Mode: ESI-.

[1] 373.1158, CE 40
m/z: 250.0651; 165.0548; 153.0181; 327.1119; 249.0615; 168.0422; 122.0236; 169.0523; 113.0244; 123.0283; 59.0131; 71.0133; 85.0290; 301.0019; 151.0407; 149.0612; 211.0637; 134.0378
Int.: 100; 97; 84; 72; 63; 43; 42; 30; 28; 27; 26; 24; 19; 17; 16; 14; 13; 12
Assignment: Tentative composition C16H21O10-. A better scan would help confirm this. The spectrum may be mixed. Elutes at 295 s.

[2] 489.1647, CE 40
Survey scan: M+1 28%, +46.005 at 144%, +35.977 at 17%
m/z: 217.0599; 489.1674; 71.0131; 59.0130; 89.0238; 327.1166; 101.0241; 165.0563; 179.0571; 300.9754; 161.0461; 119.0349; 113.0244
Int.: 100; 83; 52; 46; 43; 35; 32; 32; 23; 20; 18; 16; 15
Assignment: No annotation. Elutes at 296 s.

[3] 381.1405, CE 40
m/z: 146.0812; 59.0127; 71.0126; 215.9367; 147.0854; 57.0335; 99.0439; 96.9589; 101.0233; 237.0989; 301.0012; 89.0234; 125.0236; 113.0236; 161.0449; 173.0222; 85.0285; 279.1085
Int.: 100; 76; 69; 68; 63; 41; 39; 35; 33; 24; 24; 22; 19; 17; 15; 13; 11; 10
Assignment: Composition C15H25O11-; not identified further. The spectrum may be mixed. Elutes at 295 s.

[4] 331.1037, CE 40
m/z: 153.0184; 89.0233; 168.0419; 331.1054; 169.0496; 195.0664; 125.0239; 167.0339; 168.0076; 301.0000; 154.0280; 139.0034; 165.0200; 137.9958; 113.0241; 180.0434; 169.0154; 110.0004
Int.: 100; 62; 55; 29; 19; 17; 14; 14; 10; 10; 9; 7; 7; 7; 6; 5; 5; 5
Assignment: Tentative composition C14H19O9-. The spectrum may be mixed. Elutes at 295 s.
Peak assignments: 331.1054: C14H19O9- precursor; 169.0496: C8H9O4-; 168.0419: C8H8O4-•; 167.0339: C8H7O4-; 153.0184: C7H5O4-; 125.0239: C6H5O3-; 113.0241: C5H5O3-; 89.0233: C3H5O3-

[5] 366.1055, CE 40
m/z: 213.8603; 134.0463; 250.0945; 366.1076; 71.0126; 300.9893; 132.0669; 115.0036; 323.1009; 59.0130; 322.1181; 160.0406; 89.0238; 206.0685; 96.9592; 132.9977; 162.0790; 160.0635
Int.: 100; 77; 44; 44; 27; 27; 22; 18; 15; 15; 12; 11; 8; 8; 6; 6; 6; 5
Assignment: C14H16N5O7-; most likely C14H17N5O7 as [M-H]-. No structure assigned. The spectrum may be mixed. Elutes at 296 s.

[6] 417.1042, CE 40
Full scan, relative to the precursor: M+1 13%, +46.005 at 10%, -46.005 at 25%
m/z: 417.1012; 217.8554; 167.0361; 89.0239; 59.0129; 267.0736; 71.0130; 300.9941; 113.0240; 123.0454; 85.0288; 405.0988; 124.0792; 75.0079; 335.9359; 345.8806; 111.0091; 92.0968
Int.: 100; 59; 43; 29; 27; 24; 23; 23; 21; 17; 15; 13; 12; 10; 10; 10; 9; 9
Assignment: Tentative composition C17H21O12-. Elutes at 298 s.

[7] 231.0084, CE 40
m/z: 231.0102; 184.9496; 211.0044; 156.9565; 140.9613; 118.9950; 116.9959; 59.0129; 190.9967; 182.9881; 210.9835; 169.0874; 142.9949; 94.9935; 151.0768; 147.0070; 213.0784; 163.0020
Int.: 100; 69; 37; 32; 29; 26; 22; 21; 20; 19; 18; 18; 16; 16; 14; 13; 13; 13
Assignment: Unknown. The spectrum may be mixed. Elutes at 297 s.

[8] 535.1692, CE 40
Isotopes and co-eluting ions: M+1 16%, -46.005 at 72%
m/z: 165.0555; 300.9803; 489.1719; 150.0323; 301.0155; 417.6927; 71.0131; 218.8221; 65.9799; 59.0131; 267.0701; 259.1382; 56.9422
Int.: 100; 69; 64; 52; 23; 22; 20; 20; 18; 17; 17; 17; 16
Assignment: Composition C22H31O15-; not identified further. A better scan would help confirm this. Much of the strong signal is not assigned to this ion. Elutes at 295 s.

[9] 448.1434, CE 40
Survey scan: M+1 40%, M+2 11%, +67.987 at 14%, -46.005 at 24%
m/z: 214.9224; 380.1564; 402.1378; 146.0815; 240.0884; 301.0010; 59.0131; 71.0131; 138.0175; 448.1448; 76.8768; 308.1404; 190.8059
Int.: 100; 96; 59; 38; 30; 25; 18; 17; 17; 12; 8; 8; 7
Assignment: Tentative composition C16H27NNaO12-. This ion alone may not settle the call. Elutes at 294 s.

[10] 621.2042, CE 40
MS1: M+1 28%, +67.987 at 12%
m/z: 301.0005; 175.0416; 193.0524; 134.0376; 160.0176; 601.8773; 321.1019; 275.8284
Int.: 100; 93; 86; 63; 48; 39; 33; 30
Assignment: Composition C26H37O17-; not identified further. A better scan would help confirm this. Elutes at 298 s.

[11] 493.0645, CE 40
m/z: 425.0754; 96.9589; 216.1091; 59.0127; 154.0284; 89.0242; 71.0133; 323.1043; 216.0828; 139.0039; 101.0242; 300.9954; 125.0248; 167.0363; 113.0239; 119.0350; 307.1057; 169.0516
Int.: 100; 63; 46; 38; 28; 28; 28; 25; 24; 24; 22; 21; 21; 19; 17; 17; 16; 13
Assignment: Unknown. The spectrum may be mixed. Elutes at 296 s.

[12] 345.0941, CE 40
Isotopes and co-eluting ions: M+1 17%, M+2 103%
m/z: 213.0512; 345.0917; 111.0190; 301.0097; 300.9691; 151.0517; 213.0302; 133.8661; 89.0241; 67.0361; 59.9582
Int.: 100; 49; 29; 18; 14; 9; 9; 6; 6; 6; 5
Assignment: C13H17N2O9-; most likely C13H18N2O9 as [M-H]-. No structure assigned. Elutes at 295 s.
Chance of each structure for C13H18N2O9 [M-H]-: O=C(O)C(O)CCn1c(=O)ccn(C2OC(CO)C(O)C2O)c1=O (in silico) 0.14; other 0.86
Peak assignments: 345.0917: C13H17N2O9- precursor; 213.0512: C8H9N2O5-; 111.0190: C4H3N2O2-; 89.0241: C3H5O3-

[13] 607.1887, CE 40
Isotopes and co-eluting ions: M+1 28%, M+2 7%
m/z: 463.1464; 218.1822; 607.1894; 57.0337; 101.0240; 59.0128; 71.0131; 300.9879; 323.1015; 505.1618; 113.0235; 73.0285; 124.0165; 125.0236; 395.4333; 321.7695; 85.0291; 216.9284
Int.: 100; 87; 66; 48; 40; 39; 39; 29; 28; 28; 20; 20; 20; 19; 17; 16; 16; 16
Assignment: Unassigned. Elutes at 295 s.

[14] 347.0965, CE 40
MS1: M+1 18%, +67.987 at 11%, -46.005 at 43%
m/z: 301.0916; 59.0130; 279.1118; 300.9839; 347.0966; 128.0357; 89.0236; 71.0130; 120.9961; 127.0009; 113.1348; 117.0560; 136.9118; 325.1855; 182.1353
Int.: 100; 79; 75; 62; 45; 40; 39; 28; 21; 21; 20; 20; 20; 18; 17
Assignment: Not annotated. Elutes at 295 s.

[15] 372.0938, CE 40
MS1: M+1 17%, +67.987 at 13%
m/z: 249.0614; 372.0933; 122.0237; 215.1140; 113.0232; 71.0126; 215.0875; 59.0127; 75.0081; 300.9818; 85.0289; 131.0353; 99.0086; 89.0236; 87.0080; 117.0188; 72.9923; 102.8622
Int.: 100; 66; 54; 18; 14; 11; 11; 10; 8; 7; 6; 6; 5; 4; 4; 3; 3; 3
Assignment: Composition C15H18NO10-; not identified further. Elutes at 298 s.

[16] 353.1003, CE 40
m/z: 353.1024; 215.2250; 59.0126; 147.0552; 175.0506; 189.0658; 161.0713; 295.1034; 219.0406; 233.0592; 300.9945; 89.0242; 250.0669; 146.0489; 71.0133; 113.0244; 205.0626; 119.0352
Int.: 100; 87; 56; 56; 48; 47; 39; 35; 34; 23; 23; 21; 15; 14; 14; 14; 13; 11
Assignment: Unassigned. The spectrum may be mixed. Elutes at 298 s.

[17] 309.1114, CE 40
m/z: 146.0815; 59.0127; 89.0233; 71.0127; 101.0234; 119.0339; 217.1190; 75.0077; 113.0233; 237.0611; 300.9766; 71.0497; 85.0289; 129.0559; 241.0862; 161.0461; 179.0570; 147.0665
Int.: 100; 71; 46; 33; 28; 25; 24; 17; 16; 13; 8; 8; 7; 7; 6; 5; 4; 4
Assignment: Unassigned. The spectrum may be mixed. Elutes at 295 s.

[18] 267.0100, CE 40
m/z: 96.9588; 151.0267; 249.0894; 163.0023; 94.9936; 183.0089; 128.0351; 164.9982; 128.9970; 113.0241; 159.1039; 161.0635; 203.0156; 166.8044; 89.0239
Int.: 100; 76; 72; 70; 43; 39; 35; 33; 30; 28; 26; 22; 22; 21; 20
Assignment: Not annotated. The spectrum may be mixed. Elutes at 297 s.

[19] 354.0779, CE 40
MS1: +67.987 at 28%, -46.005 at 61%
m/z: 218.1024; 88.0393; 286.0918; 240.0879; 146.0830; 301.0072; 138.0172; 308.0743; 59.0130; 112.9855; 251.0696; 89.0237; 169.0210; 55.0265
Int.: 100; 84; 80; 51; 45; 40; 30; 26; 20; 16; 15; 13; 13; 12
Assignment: No confident match or formula. Elutes at 298 s.

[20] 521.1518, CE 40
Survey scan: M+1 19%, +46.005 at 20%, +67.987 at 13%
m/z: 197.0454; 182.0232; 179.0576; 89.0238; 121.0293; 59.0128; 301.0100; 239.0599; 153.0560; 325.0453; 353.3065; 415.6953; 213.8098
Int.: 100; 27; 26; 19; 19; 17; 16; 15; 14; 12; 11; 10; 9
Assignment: Tentative composition C21H29O15-. A better scan would help confirm this. Elutes at 295 s.

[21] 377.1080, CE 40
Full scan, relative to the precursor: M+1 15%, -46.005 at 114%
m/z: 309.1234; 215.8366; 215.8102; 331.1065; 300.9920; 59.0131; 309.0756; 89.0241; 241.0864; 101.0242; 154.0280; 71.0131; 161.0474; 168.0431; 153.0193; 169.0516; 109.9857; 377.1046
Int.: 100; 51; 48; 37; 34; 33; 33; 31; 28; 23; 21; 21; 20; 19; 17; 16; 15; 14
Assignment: Composition C15H21O11-; not identified further. A better scan would help confirm this. Much of the strong signal is not assigned to this ion. Elutes at 294 s.

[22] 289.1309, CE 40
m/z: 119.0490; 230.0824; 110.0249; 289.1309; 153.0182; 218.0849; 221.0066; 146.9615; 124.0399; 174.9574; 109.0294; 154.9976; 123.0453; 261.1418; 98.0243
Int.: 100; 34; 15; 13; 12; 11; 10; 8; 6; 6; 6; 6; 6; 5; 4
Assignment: No confident match or formula. The spectrum may be mixed. Elutes at 298 s.

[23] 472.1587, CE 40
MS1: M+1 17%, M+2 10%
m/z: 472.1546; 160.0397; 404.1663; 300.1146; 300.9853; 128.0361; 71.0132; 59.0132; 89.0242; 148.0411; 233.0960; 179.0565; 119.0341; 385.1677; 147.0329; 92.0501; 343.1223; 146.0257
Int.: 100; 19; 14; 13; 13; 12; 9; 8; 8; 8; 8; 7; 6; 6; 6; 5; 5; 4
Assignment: Unassigned. Elutes at 294 s.

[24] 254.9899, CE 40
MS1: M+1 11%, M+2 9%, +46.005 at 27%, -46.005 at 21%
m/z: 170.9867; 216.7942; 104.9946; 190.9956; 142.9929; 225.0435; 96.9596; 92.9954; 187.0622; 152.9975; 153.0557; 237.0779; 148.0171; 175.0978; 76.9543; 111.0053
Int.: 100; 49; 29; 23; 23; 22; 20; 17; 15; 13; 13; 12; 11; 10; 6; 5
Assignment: Tentative composition C6H2F7O3-. A better scan would help confirm this. Elutes at 298 s.

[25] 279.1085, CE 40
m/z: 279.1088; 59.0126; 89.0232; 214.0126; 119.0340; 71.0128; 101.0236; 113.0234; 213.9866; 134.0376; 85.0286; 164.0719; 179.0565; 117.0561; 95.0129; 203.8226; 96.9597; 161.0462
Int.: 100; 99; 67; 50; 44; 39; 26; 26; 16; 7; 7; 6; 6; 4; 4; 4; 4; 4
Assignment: Not annotated. The spectrum may be mixed. Elutes at 294 s.

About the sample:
Organism or sample type: Triticum aestivum
MS platform: Thermo Q Exactive HF-X Orbitrap
Preparation in this study: Grains (100 mg) ground in liquid nitrogen, extracted with 80% methanol, diluted to 53% methanol. Hypersil Gold C18 column, 12-min gradient, Q Exactive HF-X, positive and negative polarity.
Extract: 80% methanol
Method: negative polarity, C18
Material: grain
Strain: Zhoumai 22
This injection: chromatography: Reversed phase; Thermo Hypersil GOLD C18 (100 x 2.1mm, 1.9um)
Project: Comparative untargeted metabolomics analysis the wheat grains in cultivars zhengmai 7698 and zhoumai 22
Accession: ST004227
